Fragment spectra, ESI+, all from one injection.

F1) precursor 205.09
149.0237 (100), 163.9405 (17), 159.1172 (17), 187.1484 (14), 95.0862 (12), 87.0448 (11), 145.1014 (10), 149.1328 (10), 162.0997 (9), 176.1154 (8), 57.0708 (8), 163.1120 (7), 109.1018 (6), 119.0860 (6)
Small ions: 109.1018 C8H13+, 95.0862 C7H11+, 87.0448 C4H7O2+, 57.0708 C4H9+. Retention 2234 s.

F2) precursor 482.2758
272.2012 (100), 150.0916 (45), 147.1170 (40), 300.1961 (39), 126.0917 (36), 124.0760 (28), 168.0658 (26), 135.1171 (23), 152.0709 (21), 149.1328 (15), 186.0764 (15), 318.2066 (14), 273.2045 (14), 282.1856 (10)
Small ions: 149.1328 C11H17+, 147.1170 C11H15+, 124.0760 C7H10NO+. Retention 2234 s.

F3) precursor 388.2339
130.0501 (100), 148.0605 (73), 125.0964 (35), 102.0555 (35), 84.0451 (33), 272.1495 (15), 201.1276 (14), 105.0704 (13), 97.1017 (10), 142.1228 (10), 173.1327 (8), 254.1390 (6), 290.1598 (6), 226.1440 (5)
Small ions: 130.0501 C5H8NO3+, 105.0704 C8H9+, 102.0555 C4H8NO2+, 97.1017 C7H13+, 84.0451 C4H6NO+. Retention 2234 s.

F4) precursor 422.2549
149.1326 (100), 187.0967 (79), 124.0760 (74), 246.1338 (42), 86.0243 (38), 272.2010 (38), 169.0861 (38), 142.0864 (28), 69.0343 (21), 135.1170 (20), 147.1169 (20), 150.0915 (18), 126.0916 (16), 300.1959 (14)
Small ions: 149.1326 C11H17+, 147.1169 C11H15+, 86.0243 C3H4NO2+, 69.0343 C4H5O+. Retention 2235 s.

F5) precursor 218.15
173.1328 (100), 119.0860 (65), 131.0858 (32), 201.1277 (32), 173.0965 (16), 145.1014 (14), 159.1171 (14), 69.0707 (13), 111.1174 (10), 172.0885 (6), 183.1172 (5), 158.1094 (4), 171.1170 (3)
Small ions: 69.0707 C5H9+. Retention 2235 s.

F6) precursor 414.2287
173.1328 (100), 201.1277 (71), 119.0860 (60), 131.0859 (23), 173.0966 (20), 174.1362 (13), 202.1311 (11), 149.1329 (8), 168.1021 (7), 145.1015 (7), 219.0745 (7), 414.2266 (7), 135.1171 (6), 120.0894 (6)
Small ions: 149.1329 C11H17+, 145.1015 C11H13+, 131.0859 C10H11+, 119.0860 C9H11+. Retention 2236 s.

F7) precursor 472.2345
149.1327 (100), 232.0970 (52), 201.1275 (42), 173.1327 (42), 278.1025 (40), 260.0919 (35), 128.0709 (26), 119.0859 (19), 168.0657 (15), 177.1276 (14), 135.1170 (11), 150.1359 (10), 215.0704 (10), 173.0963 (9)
Small ions: 149.1327 C11H17+, 119.0859 C9H11+. Retention 2237 s.

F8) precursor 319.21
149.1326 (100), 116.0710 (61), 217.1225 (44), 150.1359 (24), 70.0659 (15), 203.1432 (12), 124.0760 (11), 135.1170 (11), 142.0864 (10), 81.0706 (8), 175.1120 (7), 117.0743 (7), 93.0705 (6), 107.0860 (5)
Small ions: 149.1326 C11H17+, 116.0710 C5H10NO2+, 107.0860 C8H11+, 93.0705 C7H9+, 81.0706 C6H9+, 70.0659 C4H8N+. Retention 2238 s.

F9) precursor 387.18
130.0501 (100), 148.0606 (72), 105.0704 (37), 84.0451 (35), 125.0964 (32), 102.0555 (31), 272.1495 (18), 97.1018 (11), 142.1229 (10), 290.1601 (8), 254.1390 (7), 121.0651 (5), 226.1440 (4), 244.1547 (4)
Small ions: 130.0501 C5H8NO3+, 121.0651 C8H9O+, 105.0704 C8H9+, 102.0555 C4H8NO2+, 97.1018 C7H13+, 84.0451 C4H6NO+. Retention 2239 s.

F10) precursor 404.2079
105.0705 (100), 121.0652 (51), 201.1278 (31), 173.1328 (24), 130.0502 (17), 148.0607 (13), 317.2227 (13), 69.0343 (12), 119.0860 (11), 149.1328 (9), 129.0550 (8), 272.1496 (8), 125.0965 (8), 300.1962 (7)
Small ions: 149.1328 C11H17+, 130.0502 C5H8NO3+, 129.0550 C6H9O3+, 125.0965 C8H13O+, 121.0652 C8H9O+, 119.0860 C9H11+, 105.0705 C8H9+, 69.0343 C4H5O+. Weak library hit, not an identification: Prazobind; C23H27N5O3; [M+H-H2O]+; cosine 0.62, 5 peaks. Retention 2239 s.

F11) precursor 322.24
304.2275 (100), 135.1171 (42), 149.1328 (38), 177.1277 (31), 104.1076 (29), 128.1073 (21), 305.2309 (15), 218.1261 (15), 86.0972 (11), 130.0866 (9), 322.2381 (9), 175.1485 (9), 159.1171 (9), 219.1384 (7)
Small ions: 104.1076 C5H14NO+, 86.0972 C5H12N+. Retention 2239 s.

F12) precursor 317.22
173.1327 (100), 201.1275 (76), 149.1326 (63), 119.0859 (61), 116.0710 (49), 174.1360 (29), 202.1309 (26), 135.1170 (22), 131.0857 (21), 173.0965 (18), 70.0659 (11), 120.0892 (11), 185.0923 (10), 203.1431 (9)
Small ions: 149.1326 C11H17+, 119.0859 C9H11+, 116.0710 C5H10NO2+, 70.0659 C4H8N+. Retention 2240 s.

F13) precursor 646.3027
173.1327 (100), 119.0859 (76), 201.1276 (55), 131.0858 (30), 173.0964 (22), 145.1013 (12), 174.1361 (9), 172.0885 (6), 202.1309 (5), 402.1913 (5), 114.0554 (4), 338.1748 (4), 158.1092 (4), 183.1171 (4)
Small ions: 145.1013 C11H13+, 131.0858 C10H11+, 119.0859 C9H11+. Retention 2240 s.

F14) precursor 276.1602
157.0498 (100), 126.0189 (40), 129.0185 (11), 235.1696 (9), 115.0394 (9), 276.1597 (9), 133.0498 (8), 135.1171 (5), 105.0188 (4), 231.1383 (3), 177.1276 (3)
Small ions: 126.0189 C5H4NO3+, 115.0394 C5H7O3+. Retention 2241 s.

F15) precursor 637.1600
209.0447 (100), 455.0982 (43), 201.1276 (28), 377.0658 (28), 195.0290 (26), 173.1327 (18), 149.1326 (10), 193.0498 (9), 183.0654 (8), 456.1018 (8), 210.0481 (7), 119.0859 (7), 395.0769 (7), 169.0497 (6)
Small ions: 149.1326 C11H17+, 119.0859 C9H11+. Retention 2241 s.

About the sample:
Organism: Aspergillus aculeatus
Acquired on: Q Exactive
Study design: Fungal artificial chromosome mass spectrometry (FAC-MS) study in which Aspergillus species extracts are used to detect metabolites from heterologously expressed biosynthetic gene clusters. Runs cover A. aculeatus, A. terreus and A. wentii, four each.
Project: FAC-MS A terreus
Keywords: FAC-MS
